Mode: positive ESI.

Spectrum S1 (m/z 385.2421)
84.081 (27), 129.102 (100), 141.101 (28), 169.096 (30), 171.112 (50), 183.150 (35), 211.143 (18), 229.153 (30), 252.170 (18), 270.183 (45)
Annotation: Ion C18H33N4O5+, likely [M+H]+ of C18H32N4O5; structure open. Class: Polypeptides. A better scan would help confirm this. Estimated probability 0.86. RT = 138 s.
Peak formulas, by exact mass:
- 270.183 C13H24N3O3+
- 252.170 C13H22N3O2+
- 229.153 C11H21N2O3+
- 211.143 C11H19N2O2+
- 183.150 C10H19N2O+
- 171.112 C8H15N2O2+
- 169.096 C8H13N2O2+
- 141.101 C7H13N2O+
- 129.102 C6H13N2O+
- 84.081 C5H10N+
Structure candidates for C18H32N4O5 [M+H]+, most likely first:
- CC(C)CC(NC(=O)C1CCCN1C(=O)C(N)C(C)C)C(=O)NCC(=O)O (in silico) (0.14)
- CCC(C)C(NC(=O)C1CCCN1C(=O)C(N)C(C)C)C(=O)NCC(=O)O (in silico) (0.04)
- none of these (0.82)

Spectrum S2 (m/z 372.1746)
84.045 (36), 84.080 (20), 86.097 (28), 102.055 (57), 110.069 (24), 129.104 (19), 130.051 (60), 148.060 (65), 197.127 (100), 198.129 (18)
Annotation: By mass alone: 102.055 C4H8NO2+, 86.097 C5H12N+, 84.080 C5H10N+, 84.045 C4H6NO+. No formula scored well. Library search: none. RT = 141 s

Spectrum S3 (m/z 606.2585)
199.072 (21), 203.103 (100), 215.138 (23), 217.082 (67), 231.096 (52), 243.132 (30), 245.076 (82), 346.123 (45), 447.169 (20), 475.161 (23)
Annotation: Ion C24H40N5O13+, likely [M+H]+ of C24H39N5O13; structure open. A better scan would help confirm this. Estimated probability 0.92. RT = 144 s.
Peak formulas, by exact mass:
- 475.161 C19H27N2O12+
- 245.076 C9H13N2O6+
- 217.082 C8H13N2O5+
- 203.103 C8H15N2O4+
- 199.072 C8H11N2O4+

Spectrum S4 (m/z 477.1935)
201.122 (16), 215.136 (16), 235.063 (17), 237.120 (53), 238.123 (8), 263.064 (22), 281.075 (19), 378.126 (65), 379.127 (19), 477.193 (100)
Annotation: Ion C20H30N4NaO8+, likely [M+Na]+ of C20H30N4O8; structure open. Class: Polypeptides. Estimated probability 0.89. RT = 146 s.
Peak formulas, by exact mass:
- 477.193 C20H30N4NaO8+ precursor
- 215.136 C8H20N2NaO3+
Structure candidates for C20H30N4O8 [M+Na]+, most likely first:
- CC(C)C(NC(=O)C1CCCN1C(=O)C(CCC(=O)O)NC(=O)C1CCC(=O)N1)C(=O)O (in silico) (0.21)
- none of these (0.79)

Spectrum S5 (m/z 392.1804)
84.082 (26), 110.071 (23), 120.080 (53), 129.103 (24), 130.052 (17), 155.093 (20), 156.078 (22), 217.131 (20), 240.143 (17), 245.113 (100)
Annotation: By mass alone: 84.082 C5H10N+. Candidate ion formulas, none certain: C19H26N3O6+ (92% of fragment height). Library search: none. RT = 152 s

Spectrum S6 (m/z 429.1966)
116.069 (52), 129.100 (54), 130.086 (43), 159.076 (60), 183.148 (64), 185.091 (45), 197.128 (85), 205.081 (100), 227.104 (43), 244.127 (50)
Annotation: By mass alone: 116.069 C5H10NO2+. No formula scored well. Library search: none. RT = 162 s

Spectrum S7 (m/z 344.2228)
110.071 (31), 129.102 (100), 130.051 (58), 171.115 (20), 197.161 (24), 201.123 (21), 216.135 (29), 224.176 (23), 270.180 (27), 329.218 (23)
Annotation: No formula scored well. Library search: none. RT = 163 s

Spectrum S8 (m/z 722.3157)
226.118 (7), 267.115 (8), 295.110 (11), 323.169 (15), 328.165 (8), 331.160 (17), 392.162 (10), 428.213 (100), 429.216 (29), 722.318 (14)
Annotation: Ion C32H48N7O10S+, likely [M+H]+ of C32H47N7O10S; structure open. Estimated probability 0.80. RT = 179 s.
Peak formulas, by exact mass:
- 722.318 C32H48N7O10S+ precursor
- 226.118 C10H16N3O3+
Structure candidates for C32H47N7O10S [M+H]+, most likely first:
- CS(=O)CCC(N)C(=O)NC(Cc1ccccc1)C(=O)N1CCCC1C(=O)N1CCCC1C(=O)NC(CCC(N)=O)C(=O)NC(CO)C(=O)O (in silico) (0.20)
- none of these (0.80)

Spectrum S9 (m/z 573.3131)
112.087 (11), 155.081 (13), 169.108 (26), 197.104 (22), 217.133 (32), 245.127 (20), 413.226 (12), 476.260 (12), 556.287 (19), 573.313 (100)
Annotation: [M+H]+ of C27H40N8O6; a weak lead is NC(N)=NCCCC(N)C(=O)NCC(=O)N1CCCC1C(=O)NC(Cc1ccccc1)C(=O)N1CCCC1C(=O)O or something close to it. Class: Polypeptides. Estimated probability 0.50. RT = 180 s.
Peak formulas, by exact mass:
- 573.313 C27H41N8O6+ precursor
- 556.287 C27H38N7O6+
- 476.260 C22H34N7O5+
- 217.133 C13H17N2O+
- 169.108 C7H13N4O+
- 155.081 C7H11N2O2+
- 112.087 C5H10N3+
Structure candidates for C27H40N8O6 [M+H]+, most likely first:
- NC(N)=NCCCC(N)C(=O)NCC(=O)N1CCCC1C(=O)NC(Cc1ccccc1)C(=O)N1CCCC1C(=O)O (0.10)
- none of these (0.90)

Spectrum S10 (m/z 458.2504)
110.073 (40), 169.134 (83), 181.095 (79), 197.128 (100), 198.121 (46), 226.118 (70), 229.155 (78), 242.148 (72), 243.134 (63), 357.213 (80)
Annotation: No formula scored well. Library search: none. RT = 182 s

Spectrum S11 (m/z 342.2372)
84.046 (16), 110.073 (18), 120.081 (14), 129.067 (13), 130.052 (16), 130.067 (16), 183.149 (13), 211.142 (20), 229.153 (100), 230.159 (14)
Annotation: [M+H]+ of C17H31N3O4; probably diprotin A, CCC(C)C(N)C(=O)N1CCCC1C(=O)NC(C(=O)O)C(C)CC or a near isomer. A better scan would help confirm this. Estimated probability 0.72. RT = 185 s.
Peak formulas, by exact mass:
- 229.153 C11H21N2O3+
- 211.142 C11H19N2O2+
- 183.149 C10H19N2O+
- 130.052 C5H8NO3+
- 129.067 C5H9N2O2+
- 120.081 C8H10N+
- 84.046 C4H6NO+
Structure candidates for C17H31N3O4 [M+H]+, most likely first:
- diprotin A, CCC(C)C(N)C(=O)N1CCCC1C(=O)NC(C(=O)O)C(C)CC (0.12)
- none of these (0.88)

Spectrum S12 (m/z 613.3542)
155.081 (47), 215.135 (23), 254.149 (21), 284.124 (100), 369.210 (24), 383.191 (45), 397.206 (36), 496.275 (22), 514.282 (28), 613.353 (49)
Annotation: Ion C28H49N6O9+, likely [M+H]+ of C28H48N6O9; structure open. Estimated probability 0.90. RT = 190 s.
Peak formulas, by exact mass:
- 613.353 C28H49N6O9+ precursor
- 496.275 C23H38N5O7+
- 284.124 C12H18N3O5+
- 155.081 C7H11N2O2+

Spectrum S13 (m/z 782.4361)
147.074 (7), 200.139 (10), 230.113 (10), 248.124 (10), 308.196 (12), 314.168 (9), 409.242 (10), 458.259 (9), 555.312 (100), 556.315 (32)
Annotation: [M+H]+ of C35H59N9O11; a weak lead is CCC(C)C(NC(=O)C(N)CC(N)=O)C(=O)N1CCCC1C(=O)N1CCCC1C(=O)NC(CC(C)C)C(=O)NC(C(=O)NC(CCC(N)=O)C(=O)O)C(C)O or something close to it. Class: Polypeptides. Estimated probability 0.52. RT = 192 s.
Structure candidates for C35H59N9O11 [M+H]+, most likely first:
- CCC(C)C(NC(=O)C(N)CC(N)=O)C(=O)N1CCCC1C(=O)N1CCCC1C(=O)NC(CC(C)C)C(=O)NC(C(=O)NC(CCC(N)=O)C(=O)O)C(C)O (0.25)
- none of these (0.75)

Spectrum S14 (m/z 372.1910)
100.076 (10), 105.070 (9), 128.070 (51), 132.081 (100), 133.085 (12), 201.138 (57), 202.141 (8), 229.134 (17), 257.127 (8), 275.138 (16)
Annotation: Tentative composition C20H26N3O4+. Estimated probability 0.65. RT = 199 s.
Peak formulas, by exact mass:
- 275.138 C15H19N2O3+
- 257.127 C15H17N2O2+
- 229.134 C14H17N2O+
- 201.138 C13H17N2+
- 132.081 C9H10N+
- 128.070 C6H10NO2+
- 105.070 C8H9+
- 100.076 C5H10NO+

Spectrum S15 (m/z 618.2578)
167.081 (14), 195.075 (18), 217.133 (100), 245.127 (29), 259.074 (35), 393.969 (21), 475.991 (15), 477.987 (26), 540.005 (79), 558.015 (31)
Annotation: Ion C29H40N5O8S+, likely [M+H]+ of C29H39N5O8S; structure open. RT = 203 s

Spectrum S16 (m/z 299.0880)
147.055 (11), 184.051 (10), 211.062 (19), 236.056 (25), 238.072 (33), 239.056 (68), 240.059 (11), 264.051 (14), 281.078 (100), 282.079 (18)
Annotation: Mass differences fit H2O to 281.078, H2O + NH3 to 264.051. No formula scored well. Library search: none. RT = 203 s

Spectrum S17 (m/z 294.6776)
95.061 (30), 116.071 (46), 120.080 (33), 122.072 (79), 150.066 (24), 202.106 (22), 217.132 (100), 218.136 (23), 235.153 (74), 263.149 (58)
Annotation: No formula scored well. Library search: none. RT = 207 s

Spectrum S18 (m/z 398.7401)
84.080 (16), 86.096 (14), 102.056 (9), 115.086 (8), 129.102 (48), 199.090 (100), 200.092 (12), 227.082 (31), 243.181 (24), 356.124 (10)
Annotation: By mass alone: 115.086 C5H11N2O+, 102.056 C4H8NO2+, 86.096 C5H12N+, 84.080 C5H10N+. No formula scored well. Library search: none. RT = 222 s

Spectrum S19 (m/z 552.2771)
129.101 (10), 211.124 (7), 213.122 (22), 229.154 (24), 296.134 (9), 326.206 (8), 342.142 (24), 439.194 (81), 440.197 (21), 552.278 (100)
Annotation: Tentative composition C27H39N5NaO6+. This ion alone may not settle the call. Estimated probability 0.69. RT = 226 s.
Peak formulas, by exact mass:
- 552.278 C27H39N5NaO6+ precursor
- 211.124 C14H15N2+

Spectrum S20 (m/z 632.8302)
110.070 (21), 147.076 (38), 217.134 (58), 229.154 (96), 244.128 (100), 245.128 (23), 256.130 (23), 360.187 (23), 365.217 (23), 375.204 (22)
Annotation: No formula scored well. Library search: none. RT = 227 s

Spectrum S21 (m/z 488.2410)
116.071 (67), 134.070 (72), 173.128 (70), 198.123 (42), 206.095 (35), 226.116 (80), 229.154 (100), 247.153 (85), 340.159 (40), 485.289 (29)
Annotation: By mass alone: 116.071 C5H10NO2+. No formula scored well. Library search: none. RT = 229 s

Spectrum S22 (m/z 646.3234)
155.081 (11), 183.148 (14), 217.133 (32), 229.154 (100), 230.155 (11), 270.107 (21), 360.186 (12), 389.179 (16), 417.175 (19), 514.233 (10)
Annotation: No formula scored well. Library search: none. RT = 229 s

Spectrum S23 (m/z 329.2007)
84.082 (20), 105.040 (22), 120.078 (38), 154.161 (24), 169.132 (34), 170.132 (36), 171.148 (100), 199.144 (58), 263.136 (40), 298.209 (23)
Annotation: By mass alone: 154.161 C10H20N+, 84.082 C5H10N+. No formula scored well. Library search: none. RT = 230 s

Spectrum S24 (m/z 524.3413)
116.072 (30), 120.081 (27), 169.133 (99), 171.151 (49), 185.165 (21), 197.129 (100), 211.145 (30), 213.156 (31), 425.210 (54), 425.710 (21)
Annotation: By mass alone: 171.151 C9H19N2O+, 116.072 C5H10NO2+. No formula scored well. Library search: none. RT = 231 s

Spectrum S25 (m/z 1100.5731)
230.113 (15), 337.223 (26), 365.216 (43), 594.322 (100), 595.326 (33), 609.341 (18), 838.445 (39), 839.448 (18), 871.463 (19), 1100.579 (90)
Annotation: Composition C55H78N11O13+; not identified further. Class: Carboxylic acids and derivatives. Estimated probability 0.98. RT = 233 s

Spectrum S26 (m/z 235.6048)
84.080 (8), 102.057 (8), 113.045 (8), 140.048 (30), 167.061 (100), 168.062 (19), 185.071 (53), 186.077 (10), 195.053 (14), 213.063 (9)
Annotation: No formula scored well. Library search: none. RT = 234 s

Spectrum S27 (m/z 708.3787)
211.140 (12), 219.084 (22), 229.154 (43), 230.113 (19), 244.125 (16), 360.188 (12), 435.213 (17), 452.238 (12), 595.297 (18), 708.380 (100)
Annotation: No formula scored well. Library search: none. RT = 236 s

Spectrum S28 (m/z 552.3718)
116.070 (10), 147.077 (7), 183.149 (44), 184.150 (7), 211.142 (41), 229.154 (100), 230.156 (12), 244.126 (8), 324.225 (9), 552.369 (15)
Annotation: Ion C28H50N5O6+, likely [M+H]+ of C28H49N5O6; structure open. A better scan would help confirm this. Estimated probability 0.79. RT = 242 s.
Peak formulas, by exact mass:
- 244.126 C5H18N5O6+
- 229.154 C11H21N2O3+
- 183.149 C10H19N2O+
- 147.077 C5H11N2O3+
- 116.070 C5H10NO2+
Structure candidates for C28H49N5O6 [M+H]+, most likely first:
- CC(C)CC(N)C(=O)N1CCCC1C(=O)NC(CC(C)C)C(=O)N1CCCC1C(=O)NC(CC(C)C)C(=O)O (0.24)
- CCC(C)C(N)C(=O)N1CCCC1C(=O)NC(C(=O)N1CCCC1C(=O)NC(C(=O)O)C(C)CC)C(C)CC (in silico) (0.08)
- none of these (0.68)

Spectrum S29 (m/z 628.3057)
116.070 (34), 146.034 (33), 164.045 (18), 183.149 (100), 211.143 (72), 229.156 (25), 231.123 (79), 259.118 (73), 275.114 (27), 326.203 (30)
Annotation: Ion C30H42N7O8+, likely [M+H]+ of C30H41N7O8; structure open. Estimated probability 0.78. RT = 243 s.
Peak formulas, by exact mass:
- 326.203 C11H28N5O6+
- 229.156 C11H21N2O3+
- 211.143 C11H19N2O2+
- 183.149 C10H19N2O+
- 164.045 C7H6N3O2+

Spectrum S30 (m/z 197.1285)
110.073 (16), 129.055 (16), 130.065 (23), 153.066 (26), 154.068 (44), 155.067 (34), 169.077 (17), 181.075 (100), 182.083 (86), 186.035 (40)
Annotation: No formula scored well. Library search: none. RT = 254 s

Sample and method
Source given for the study: environmental samples
Instrument: maXis
Preparation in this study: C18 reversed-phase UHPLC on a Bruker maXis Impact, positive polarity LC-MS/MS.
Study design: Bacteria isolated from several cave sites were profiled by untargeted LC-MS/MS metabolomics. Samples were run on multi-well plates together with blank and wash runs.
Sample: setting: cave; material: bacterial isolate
Title: Cave Bacteria Metabolic Profiling
Repository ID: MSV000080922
